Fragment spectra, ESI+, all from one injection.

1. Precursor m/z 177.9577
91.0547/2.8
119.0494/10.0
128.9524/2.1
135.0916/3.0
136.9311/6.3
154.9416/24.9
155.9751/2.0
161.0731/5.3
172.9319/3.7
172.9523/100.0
Reads as inorganic or metal-containing ion. RT = 0.5 min

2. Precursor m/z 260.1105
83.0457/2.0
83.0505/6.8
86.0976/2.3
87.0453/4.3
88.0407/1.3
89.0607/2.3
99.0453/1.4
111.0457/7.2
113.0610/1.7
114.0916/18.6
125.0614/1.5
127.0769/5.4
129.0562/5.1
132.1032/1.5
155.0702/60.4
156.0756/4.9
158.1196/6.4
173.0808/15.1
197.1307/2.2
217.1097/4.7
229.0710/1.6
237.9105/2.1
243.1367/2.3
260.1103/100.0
Ranked ion formulas (unconfirmed): C9H19NNaO6+, score 0.15. Low-mass fragments fit 87.0453 C4H7O2+, 83.0505 C5H7O+. RT = 0.7 min

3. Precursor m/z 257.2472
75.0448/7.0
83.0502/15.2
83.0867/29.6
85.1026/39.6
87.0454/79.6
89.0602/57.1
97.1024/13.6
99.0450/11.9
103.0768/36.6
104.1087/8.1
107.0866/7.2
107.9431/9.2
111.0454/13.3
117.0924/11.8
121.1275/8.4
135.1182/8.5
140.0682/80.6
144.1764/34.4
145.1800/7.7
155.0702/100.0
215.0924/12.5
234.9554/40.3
C16H33O2+; most likely C16H32O2 as [M+H]+. No structure assigned. RT = 1.2 min

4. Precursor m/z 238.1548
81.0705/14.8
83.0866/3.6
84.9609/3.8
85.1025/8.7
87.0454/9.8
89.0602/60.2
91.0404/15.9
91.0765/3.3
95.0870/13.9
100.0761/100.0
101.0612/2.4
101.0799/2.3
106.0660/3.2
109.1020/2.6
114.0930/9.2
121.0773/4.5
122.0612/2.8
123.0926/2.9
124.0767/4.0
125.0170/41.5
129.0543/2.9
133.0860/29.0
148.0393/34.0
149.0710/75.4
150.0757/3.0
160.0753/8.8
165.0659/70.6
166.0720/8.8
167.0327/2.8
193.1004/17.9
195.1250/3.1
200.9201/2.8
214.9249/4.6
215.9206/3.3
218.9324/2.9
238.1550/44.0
Low-mass fragments fit 114.0930 C6H12NO+, 95.0870 C7H11+, 89.0602 C4H9O2+, 87.0454 C4H7O2+, 85.1025 C6H13+, 81.0705 C6H9+. Often a marker: 89.0602 (polyethylene glycol unit); isomers are possible. RT = 1.8 min

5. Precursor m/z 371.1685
75.1002/1.1
89.0602/3.6 <C4H9O2+>
100.0761/2.0
101.0601/8.6 <C5H9O2+>
103.0757/7.7 <C5H11O2+>
117.0914/1.3
123.0918/8.0
124.0953/0.9
133.0861/2.1
147.1015/2.6 <C7H15O3+>
149.0709/3.6
248.1384/1.2
284.1003/43.6
285.1035/8.6
297.1346/3.3 <C15H21O6+ (CH7NaO2 lost)>
298.1379/1.3
371.1688/100.0 <C16H28NaO8+ precursor>
C16H28NaO8+; most likely C16H28O8 as [M+Na]+. No structure assigned. Another ion of the same compound would help confirm this. RT = 2.5 min

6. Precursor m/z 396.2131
83.0860/3.3
88.0762/100.0 <C4H10NO+>
89.0602/3.7
89.0805/4.8
99.0445/7.9 <C5H7O2+>
103.0756/5.6 <C5H11O2+>
111.0443/2.2
114.0552/3.7
123.0918/28.8 <C7H11N2+>
133.0863/2.3
149.0708/14.9 <C8H9N2O+>
155.0702/6.9
167.0814/24.7 <C8H11N2O2+>
172.0967/8.7 <C8H14NO3+>
173.0831/2.6
187.0964/25.2 <C9H15O4+>
193.0611/2.3
207.1158/5.5 <C16H15+ (C3H15N3O6 lost)>
233.0920/6.1 <C12H13N2O3+ (C7H17NO3 lost)>
262.1183/10.3 <C13H16N3O3+ (C6H14O3 lost)>
263.1213/2.2
280.1288/22.9 <C13H18N3O4+ (C6H12O2 lost)>
281.1320/4.7
315.1446/12.8
320.1594/5.6 <C16H22N3O4+ (C3H8O2 lost)>
Ion formula probably C19H30N3O6+. RT = 3.2 min

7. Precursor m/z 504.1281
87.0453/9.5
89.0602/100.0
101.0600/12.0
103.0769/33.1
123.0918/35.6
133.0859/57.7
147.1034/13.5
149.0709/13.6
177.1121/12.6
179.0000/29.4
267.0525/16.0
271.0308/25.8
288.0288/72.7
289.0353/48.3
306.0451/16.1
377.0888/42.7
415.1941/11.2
Ranked ion formulas (unconfirmed): C19H26N3O11S+, score 0.11. Low-mass fragments fit 123.0918 C7H11N2+, 103.0769 C5H11O2+, 89.0602 C4H9O2+, 87.0453 C4H7O2+. Often a marker: 89.0602 (polyethylene glycol unit); isomers are possible. RT = 3.4 min

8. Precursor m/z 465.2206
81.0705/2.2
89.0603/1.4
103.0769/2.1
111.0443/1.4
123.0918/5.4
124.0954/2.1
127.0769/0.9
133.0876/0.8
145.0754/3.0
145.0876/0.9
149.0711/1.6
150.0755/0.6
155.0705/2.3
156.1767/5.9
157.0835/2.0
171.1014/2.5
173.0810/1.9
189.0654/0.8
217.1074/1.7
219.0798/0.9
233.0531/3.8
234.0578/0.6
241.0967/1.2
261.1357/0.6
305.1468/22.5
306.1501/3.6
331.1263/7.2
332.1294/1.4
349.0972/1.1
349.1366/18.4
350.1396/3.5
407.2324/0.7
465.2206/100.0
Low-mass fragments fit 123.0918 C7H11N2+, 103.0769 C5H11O2+, 89.0603 C4H9O2+, 81.0705 C6H9+. RT = 3.7 min

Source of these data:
Sample origin: Homo sapiens
Mass spectrometer: Q Exactive
Study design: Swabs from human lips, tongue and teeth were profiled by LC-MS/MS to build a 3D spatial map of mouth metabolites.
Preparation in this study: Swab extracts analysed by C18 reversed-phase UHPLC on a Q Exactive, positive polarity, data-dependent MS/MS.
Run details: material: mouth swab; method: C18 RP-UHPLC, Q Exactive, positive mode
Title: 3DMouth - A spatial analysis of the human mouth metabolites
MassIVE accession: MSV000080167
